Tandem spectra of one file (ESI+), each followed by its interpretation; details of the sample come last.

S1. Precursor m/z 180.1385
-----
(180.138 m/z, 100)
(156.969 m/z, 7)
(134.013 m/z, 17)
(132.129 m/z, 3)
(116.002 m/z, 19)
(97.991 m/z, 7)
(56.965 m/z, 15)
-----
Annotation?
Tentative composition C11H18NO+. This scan alone may not settle the call. RT 170 s.

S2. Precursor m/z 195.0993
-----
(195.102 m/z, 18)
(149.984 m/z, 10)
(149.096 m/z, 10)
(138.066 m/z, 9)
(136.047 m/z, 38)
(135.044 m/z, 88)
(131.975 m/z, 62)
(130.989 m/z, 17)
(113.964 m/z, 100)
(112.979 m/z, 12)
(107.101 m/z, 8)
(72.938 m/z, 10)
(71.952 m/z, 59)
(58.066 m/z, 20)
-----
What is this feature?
Fragments with one fitting formula: 138.066 C6H8N3O+, 58.066 C3H8N+. RT 173 s.

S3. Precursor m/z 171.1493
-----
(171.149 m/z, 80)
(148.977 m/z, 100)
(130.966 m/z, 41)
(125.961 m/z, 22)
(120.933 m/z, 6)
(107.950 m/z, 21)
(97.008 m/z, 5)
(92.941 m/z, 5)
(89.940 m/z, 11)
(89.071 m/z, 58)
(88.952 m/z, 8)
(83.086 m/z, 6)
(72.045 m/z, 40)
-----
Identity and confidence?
Tentative composition C9H19N2O+. Much of the strong signal is not assigned to this ion. RT 174 s.

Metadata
Sample origin: Mus musculus
Acquired on: Q Exactive
Strain: C57BL/6N
Method: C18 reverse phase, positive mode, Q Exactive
Material: blood plasma
Dataset: ONR Primary - plasma
Keywords: GNPS, sleep, metabolomics
